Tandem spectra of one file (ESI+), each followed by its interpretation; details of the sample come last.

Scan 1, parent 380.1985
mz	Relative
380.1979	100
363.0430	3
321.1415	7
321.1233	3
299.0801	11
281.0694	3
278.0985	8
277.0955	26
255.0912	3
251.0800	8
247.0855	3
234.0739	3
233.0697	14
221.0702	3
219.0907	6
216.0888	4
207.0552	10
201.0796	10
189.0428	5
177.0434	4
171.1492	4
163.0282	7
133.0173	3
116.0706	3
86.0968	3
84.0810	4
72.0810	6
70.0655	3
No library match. Formula: undetermined. By mass alone: 116.0706 C5H10NO2+, 86.0968 C5H12N+, 84.0810 C5H10N+, 72.0810 C4H10N+, 70.0655 C4H8N+. Commonly read as 84.0810 (lysine or pipecolate immonium), though other structures fit. Retention time: 2.0 min.

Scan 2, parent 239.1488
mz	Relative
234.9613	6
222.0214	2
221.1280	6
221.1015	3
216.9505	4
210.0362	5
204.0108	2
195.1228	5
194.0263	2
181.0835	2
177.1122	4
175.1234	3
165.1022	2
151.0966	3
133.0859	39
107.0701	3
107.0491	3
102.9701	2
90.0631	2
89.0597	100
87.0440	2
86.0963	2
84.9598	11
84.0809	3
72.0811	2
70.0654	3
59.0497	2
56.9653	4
[M+H]+ of C10H22O6, probably pentaethylene glycol, OCCOCCOCCOCCOCCO. Likely class: Organooxygen compounds. Retention time: 2.0 min.
Annotated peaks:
89.0597 C4H9O2+ (C6H14O4 lost)
195.1228 C8H19O5+ (C2H4O lost)
Chance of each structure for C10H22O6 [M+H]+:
pentaethylene glycol, OCCOCCOCCOCCOCCO 84%
something else 16%

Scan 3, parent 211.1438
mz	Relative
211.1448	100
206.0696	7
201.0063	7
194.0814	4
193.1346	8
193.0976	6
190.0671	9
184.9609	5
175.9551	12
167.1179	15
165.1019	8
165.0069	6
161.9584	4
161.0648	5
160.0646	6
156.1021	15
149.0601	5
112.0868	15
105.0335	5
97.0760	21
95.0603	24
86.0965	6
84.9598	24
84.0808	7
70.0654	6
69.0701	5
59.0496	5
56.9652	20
Ion formula probably C11H19N2O2+. Retention time: 2.0 min.

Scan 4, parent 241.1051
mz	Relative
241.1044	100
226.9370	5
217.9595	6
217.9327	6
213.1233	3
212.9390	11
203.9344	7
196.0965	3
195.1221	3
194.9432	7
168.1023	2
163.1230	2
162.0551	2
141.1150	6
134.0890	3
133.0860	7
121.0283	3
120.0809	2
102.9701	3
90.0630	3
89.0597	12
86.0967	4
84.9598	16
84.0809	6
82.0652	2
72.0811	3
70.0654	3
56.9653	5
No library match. Formula: undetermined. By mass alone: 120.0809 C8H10N+, 89.0597 C4H9O2+, 86.0967 C5H12N+, 84.0809 C5H10N+, 82.0652 C5H8N+, 72.0811 C4H10N+, 70.0654 C4H8N+. Commonly read as 89.0597 (polyethylene glycol unit), 86.0967 (leucine or isoleucine immonium), 84.0809 (lysine or pipecolate immonium), though other structures fit. Retention time: 2.0 min.

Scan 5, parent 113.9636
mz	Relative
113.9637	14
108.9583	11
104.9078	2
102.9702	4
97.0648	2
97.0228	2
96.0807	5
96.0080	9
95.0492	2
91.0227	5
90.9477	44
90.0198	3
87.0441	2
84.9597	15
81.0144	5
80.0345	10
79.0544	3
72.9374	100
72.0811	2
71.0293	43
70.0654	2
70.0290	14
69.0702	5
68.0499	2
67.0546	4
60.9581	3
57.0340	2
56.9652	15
Probably not a sample metabolite as such: iron adduct ion, FeC2H4NO+. Retention time: 2.1 min.

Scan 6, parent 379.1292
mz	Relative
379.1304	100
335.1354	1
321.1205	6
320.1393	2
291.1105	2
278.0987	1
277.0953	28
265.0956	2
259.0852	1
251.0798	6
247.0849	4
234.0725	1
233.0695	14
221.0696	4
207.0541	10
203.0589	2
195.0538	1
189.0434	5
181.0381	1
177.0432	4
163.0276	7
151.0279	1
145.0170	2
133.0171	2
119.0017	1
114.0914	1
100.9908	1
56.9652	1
Reads as metal adduct ion. Retention time: 2.1 min.

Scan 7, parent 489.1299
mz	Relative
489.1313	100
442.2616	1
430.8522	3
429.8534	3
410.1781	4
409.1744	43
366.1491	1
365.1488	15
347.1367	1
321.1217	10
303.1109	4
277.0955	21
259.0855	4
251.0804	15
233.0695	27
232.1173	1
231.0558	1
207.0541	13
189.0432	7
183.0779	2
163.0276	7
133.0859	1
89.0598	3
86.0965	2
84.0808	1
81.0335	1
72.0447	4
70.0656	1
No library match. Formula: undetermined. Neutral losses: SO3 to 409.1744. By mass alone: 89.0598 C4H9O2+, 72.0447 C3H6NO+. Retention time: 2.2 min.

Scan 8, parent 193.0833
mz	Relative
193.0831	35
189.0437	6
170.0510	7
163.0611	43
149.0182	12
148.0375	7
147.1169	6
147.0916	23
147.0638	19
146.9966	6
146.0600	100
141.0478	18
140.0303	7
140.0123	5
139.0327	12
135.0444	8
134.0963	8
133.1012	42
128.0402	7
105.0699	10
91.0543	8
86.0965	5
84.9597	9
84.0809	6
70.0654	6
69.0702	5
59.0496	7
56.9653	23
Ion formula C9H14NaO3+; adduct and structure open. This ion alone may not settle the call. Much of the strong signal is not assigned to this ion. Retention time: 2.2 min.

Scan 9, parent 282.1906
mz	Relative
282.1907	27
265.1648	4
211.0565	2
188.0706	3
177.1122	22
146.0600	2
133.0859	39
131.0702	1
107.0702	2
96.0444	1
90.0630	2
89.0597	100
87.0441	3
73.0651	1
[M+NH4]+ of C12H24O6, probably 18-Crown-6, C1COCCOCCOCCOCCOCCO1. Likely class: Organooxygen compounds. Retention time: 2.2 min.
Annotated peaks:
89.0597 C4H9O2+ (C8H19NO4 lost)
177.1122 C8H17O4+ (C4H11NO2 lost)
282.1907 C12H28NO6+ precursor
Chance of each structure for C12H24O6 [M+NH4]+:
18-Crown-6, C1COCCOCCOCCOCCOCCO1 79%
something else 21%

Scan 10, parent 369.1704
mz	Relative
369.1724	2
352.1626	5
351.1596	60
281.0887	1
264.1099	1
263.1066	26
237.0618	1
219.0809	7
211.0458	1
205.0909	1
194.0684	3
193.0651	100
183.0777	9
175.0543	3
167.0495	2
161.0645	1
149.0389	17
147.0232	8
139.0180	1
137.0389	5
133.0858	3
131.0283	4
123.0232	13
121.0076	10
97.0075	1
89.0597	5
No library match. Formula: undetermined. Neutral losses: H2O to 351.1596. By mass alone: 89.0597 C4H9O2+. Retention time: 2.2 min.

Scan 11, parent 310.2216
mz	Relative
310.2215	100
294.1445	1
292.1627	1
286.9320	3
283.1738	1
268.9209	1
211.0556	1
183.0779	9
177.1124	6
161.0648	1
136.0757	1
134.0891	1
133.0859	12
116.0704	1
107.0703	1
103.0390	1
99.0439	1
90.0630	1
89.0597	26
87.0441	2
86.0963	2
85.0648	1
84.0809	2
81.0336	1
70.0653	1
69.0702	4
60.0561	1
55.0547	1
Ion formula probably C14H32NO6+. This scan alone may not settle the call. Retention time: 2.2 min.
Annotated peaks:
69.0702 C5H9+
70.0653 C4H8N+
81.0336 C5H5O+
84.0809 C5H10N+
86.0963 C5H12N+
87.0441 C4H7O2+
89.0597 C4H9O2+
99.0439 C5H7O2+
177.1124 C8H17O4+ (C6H15NO2 lost)
310.2215 C14H32NO6+ precursor

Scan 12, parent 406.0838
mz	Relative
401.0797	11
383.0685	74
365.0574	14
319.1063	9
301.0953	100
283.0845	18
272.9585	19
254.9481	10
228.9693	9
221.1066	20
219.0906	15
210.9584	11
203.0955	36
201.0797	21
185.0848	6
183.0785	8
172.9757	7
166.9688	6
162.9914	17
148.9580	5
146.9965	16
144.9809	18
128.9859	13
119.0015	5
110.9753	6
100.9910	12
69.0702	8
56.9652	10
Probably not a sample metabolite as such: calcium adduct ion, CaC14H24NO8S+. Retention time: 2.2 min.

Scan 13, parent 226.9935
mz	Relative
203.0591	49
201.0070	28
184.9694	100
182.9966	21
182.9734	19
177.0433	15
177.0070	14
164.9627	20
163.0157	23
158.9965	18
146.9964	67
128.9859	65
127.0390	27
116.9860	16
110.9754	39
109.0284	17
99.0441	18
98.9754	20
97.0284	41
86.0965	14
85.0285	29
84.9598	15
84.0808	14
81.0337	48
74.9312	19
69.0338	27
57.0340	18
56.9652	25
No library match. Formula: undetermined. By mass alone: 85.0285 C4H5O2+, 69.0338 C4H5O+. Retention time: 2.2 min.

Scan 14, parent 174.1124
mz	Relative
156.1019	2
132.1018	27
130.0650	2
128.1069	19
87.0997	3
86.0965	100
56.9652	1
Tentatively N-acetyl-l-leucine, CC(=O)NC(CC(C)C)C(=O)O or a related isomer (C8H15NO3, [M+H]+). Retention time: 2.2 min.
Annotated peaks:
86.0965 C5H12N+ (C3H4O3 lost)
128.1069 C7H14NO+ (CH2O2 lost)
132.1018 C6H14NO2+ (C2H2O lost)
Chance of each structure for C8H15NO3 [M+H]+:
N-acetyl-l-leucine, CC(=O)NC(CC(C)C)C(=O)O 63%
N-Acetyl-allo-isoleucine, CCC(C)C(NC(C)=O)C(=O)O 6%
N-acetyl-d-norleucine, CCCCC(NC(C)=O)C(=O)O 6%
something else 25%

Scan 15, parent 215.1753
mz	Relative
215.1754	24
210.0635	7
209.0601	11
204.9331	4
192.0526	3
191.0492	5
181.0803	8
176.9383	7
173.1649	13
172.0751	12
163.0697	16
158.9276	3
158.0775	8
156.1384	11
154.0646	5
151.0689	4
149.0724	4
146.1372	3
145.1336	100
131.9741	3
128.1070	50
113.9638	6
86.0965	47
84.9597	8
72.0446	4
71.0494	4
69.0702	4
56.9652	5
[M+H]+ of C11H22N2O2; best candidate, uncertain: N-[5-(propanoylamino)pentyl]propanamide, CCC(=O)NCCCCCNC(=O)CC. Likely class: Carboxylic acids and derivatives. This scan alone may not settle the call. Retention time: 2.2 min.
Annotated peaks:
72.0446 C3H6NO+ (C8H17NO lost)
86.0965 C5H12N+ (C6H11NO2 lost)
128.1070 C7H14NO+ (C4H9NO lost)
145.1336 C7H17N2O+ (C4H6O lost)
156.1384 C9H18NO+ (C2H5NO lost)
173.1649 C9H21N2O+ (C2H2O lost)
215.1754 C11H23N2O2+ precursor
Chance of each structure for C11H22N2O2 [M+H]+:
N-[5-(propanoylamino)pentyl]propanamide, CCC(=O)NCCCCCNC(=O)CC 69%
something else 31%

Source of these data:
Sample origin: Homo sapiens
Acquired on: Q Exactive
Study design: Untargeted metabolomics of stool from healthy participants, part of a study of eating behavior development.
Clinical group: healthy
Method: C18 RP-UHPLC, Q Exactive, positive mode
Material: stool
Extract: ethanol-water (9:1)
Study: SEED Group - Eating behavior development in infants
Tags: Metabolomics
